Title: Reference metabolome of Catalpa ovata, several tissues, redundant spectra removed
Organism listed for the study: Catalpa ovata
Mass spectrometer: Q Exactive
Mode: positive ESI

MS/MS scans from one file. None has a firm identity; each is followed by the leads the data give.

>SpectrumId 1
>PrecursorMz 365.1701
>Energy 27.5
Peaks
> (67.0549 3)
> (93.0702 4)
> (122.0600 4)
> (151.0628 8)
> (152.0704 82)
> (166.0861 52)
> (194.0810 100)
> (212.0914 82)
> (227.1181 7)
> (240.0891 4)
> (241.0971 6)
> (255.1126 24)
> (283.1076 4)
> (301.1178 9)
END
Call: Ranked ion formulas (unconfirmed): C18H25N2O6+ (84% of fragment height). Top candidate: [M+H]+ of C18H24N2O6. Under C18H25N2O6+: peaks explained: 301.1178 C16H17N2O4+, 255.1126 C15H15N2O2+, 227.1181 C14H15N2O+, 212.0914 C10H14NO4+, 194.0810 C10H12NO3+, 166.0861 C9H12NO2+, 152.0704 C8H10NO2+, 93.0702 C7H9+.

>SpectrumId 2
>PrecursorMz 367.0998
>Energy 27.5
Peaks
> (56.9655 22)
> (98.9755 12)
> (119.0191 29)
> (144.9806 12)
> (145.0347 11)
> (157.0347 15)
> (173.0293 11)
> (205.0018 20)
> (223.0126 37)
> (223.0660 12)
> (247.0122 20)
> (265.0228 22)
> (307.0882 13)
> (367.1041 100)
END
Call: Unknown.

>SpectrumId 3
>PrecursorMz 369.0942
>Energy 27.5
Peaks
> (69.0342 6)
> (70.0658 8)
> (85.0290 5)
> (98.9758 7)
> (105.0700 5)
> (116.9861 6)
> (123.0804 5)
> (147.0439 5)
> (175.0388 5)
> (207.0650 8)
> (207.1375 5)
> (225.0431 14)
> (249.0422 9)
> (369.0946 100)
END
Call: Fragments with one fitting formula: 123.0804 C8H11O+, 105.0700 C8H9+, 85.0290 C4H5O2+.

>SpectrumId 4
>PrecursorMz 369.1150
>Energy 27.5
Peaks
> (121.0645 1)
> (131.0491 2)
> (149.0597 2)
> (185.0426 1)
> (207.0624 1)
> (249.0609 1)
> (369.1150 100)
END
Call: Likely aucubin, OCC1=CC(O)C2C=COC(OC3OC(CO)C(O)C(O)C3O)C12 or a close isomer (C15H22O9, [M+Na]+).
Assigned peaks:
369.1150 = C15H22NaO9+ precursor
249.0609 = C9H13O8+
207.0624 = C9H12NaO4+
185.0426 = C6H10NaO5+
149.0597 = C9H9O2+
131.0491 = C9H7O+
121.0645 = C8H9O+
Structure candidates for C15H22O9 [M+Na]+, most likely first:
aucubin, OCC1=CC(O)C2C=COC(OC3OC(CO)C(O)C(O)C3O)C12: 72%
OCC1OC(OC2OC=CC3C=CC(O)(CO)C32)C(O)C(O)C1O: 5%
CC12OC1CC1(O)C=COC(OC3OC(CO)C(O)C(O)C3O)C12: 4%
other: 19%

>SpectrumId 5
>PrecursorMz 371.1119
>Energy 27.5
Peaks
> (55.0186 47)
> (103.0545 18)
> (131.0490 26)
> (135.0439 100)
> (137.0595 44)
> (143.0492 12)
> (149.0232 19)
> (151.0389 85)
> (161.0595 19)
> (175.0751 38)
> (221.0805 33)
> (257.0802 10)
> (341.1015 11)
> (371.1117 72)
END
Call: Likely formula C20H18O7 ([M+H]+, ion C20H19O7+).
Assigned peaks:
371.1117 = C20H19O7+ precursor
341.1015 = C19H17O6+ loss of CH2O
257.0802 = C15H13O4+
221.0805 = C12H13O4+
175.0751 = C11H11O2+
161.0595 = C10H9O2+
151.0389 = C8H7O3+
149.0232 = C8H5O3+
143.0492 = C10H7O+
137.0595 = C8H9O2+
135.0439 = C8H7O2+
131.0490 = C9H7O+
103.0545 = C8H7+
55.0186 = C3H3O+

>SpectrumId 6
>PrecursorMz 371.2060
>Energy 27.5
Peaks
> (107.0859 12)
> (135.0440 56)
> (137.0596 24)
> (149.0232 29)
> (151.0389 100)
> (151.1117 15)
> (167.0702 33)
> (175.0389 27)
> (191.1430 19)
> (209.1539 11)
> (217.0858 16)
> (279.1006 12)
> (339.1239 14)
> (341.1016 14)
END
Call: Ion formula probably C19H31O7+.
Assigned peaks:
209.1539 = C13H21O2+
191.1430 = C13H19O+
175.0389 = C10H7O3+
167.0702 = C9H11O3+
151.1117 = C10H15O+
151.0389 = C8H7O3+
149.0232 = C8H5O3+
137.0596 = C8H9O2+
135.0440 = C8H7O2+
107.0859 = C8H11+

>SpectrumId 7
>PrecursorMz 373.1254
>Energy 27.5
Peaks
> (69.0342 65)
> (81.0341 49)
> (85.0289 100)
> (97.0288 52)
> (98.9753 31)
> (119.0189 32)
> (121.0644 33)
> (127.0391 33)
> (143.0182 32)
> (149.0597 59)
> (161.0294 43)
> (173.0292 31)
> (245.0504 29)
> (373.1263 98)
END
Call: Fragments with one fitting formula: 127.0391 C6H7O3+, 121.0644 C8H9O+, 97.0288 C5H5O2+, 85.0289 C4H5O2+.

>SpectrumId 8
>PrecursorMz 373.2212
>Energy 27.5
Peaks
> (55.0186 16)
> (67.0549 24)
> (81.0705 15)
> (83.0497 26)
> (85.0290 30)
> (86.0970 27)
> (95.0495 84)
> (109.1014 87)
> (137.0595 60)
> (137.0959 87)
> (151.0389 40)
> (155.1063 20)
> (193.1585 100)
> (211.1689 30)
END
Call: Losses from the precursor: C6H10O5 to 211.1689, C6H12O6 to 193.1585. Fragments with one fitting formula: 155.1063 C9H15O2+, 137.0959 C9H13O+, 109.1014 C8H13+, 95.0495 C6H7O+, 86.0970 C5H12N+, 85.0290 C4H5O2+, 83.0497 C5H7O+.

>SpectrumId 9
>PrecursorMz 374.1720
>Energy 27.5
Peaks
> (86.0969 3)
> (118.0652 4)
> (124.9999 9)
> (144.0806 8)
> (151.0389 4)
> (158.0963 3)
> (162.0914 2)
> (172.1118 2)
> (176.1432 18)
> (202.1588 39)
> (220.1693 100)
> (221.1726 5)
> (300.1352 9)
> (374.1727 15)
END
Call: Ranked ion formulas (unconfirmed): C17H29NO6P+ (86% of fragment height). Fragments with one fitting formula: 144.0806 C10H10N+.

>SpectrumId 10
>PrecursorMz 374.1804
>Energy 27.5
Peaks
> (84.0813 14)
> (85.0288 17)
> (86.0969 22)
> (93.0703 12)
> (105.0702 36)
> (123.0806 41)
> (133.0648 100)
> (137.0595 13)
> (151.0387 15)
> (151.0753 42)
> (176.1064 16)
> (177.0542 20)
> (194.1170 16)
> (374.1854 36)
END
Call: Ion formula probably C17H28NO8+.
Assigned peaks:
374.1854 = C17H28NO8+ precursor
194.1170 = C11H16NO2+
177.0542 = C10H9O3+
176.1064 = C11H14NO+
151.0753 = C9H11O2+
151.0387 = C8H7O3+
137.0595 = C8H9O2+
133.0648 = C9H9O+
123.0806 = C8H11O+
105.0702 = C8H9+
93.0703 = C7H9+
86.0969 = C5H12N+
85.0288 = C4H5O2+
84.0813 = C5H10N+

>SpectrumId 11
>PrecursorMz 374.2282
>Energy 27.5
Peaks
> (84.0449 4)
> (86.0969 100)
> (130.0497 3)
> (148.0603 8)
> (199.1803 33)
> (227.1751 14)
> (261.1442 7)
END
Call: Tentatively Ile-Ile-Glu, CCC(C)C(N)C(=O)NC(C(=O)NC(CCC(=O)O)C(=O)O)C(C)CC or a related isomer (C17H31N3O6, [M+H]+).
Assigned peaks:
261.1442 = C11H21N2O5+
227.1751 = C12H23N2O2+
199.1803 = C11H23N2O+
148.0603 = C5H10NO4+
86.0969 = C5H12N+
Structure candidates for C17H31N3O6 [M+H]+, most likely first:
Ile-Ile-Glu, CCC(C)C(N)C(=O)NC(C(=O)NC(CCC(=O)O)C(=O)O)C(C)CC: 16%
Leu-Leu-Glu, CC(C)CC(N)C(=O)NC(CC(C)C)C(=O)NC(CCC(=O)O)C(=O)O: 10%
Ile-Leu-Glu, CCC(C)C(N)C(=O)NC(CC(C)C)C(=O)NC(CCC(=O)O)C(=O)O: 7%
Leu-Ile-Glu, CCC(C)C(NC(=O)C(N)CC(C)C)C(=O)NC(CCC(=O)O)C(=O)O: 5%
other: 62%

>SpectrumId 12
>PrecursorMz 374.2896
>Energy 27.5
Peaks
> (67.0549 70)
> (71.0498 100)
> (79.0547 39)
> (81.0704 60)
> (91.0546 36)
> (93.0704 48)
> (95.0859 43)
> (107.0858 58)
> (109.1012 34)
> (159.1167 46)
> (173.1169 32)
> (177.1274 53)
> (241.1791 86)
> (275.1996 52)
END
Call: Likely formula C20H36O5 ([M+NH4]+, ion C20H40NO5+).
Assigned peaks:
241.1791 = C14H25O3+
177.1274 = C12H17O+
173.1169 = C9H17O3+
159.1167 = C12H15+
109.1012 = C8H13+
107.0858 = C8H11+
95.0859 = C7H11+
93.0704 = C7H9+
91.0546 = C7H7+
81.0704 = C6H9+
79.0547 = C6H7+
71.0498 = C4H7O+
67.0549 = C5H7+

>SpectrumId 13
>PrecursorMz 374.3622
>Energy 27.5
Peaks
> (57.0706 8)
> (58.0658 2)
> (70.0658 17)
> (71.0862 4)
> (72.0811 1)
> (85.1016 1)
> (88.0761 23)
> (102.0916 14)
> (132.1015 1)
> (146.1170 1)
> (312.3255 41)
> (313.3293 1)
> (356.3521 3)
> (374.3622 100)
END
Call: Tentatively 2-[hexadecyl-[2-(2-hydroxyethoxy)ethyl]amino]ethanol, CCCCCCCCCCCCCCCCN(CCO)CCOCCO or a related isomer (C22H47NO3, [M+H]+).
Assigned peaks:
374.3622 = C22H48NO3+ precursor
356.3521 = C22H46NO2+ loss of H2O
312.3255 = C20H42NO+ loss of C2H6O2
102.0916 = C5H12NO+
88.0761 = C4H10NO+
71.0862 = C5H11+
70.0658 = C4H8N+
58.0658 = C3H8N+
57.0706 = C4H9+
Structure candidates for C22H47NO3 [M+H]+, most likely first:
2-[hexadecyl-[2-(2-hydroxyethoxy)ethyl]amino]ethanol, CCCCCCCCCCCCCCCCN(CCO)CCOCCO: 62%
other: 38%

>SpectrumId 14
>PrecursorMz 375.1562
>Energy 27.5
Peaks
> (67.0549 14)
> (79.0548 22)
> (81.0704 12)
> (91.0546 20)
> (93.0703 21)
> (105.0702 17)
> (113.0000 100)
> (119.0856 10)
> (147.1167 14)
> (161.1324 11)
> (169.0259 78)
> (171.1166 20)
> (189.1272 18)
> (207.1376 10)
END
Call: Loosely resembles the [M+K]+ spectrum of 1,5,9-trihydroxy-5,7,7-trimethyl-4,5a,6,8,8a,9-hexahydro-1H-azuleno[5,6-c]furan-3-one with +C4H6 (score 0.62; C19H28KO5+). Ranked ion formulas (unconfirmed): C17H28O7P+ (87% of fragment height); C22H24NaO4+ (87% of fragment height). Top candidate: [M+H]+ of C17H27O7P. Under C17H28O7P+: assigned ions: 207.1376 C13H19O2+, 189.1272 C13H17O+, 171.1166 C13H15+, 169.0259 C4H10O5P+, 161.1324 C12H17+, 147.1167 C11H15+, 119.0856 C9H11+, 113.0000 CH6O4P+, 105.0702 C8H9+, 93.0703 C7H9+, 91.0546 C7H7+, 81.0704 C6H9+, 79.0548 C6H7+, 67.0549 C5H7+.

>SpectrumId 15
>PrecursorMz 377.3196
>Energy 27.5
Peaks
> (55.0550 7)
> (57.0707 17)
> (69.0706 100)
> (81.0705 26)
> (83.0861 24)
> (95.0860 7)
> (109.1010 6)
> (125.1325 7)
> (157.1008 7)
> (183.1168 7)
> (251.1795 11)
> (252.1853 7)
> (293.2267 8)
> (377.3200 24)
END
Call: Likely formula C28H44O2 ([M+H-2H2O]+, ion C28H41+). Class: Steroids and steroid derivatives.
Assigned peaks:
377.3200 = C28H41+ precursor
293.2267 = C22H29+ loss of C6H12
251.1795 = C19H23+
183.1168 = C14H15+
157.1008 = C12H13+
125.1325 = C9H17+
109.1010 = C8H13+
95.0860 = C7H11+
83.0861 = C6H11+
81.0705 = C6H9+
69.0706 = C5H9+
57.0707 = C4H9+
55.0550 = C4H7+
Structure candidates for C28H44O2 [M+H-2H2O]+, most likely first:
5,6-Epoxyergosterol, CC(C)C(C)C=CC(C)C1CCC2C3=CC4OC45CC(O)CCC5(C)C3CCC21C: 21%
CC(C)C(C)C=CC(C)C1CCC2C3=CCC4(O)CC(O)CCC4(C)C3=CCC21C (in silico): 4%
CC(C)C(C)C=CC(C)C1CCC2C3=CC(O)C4=CC(O)CCC4(C)C3CCC21C (in silico): 4%
other: 71%
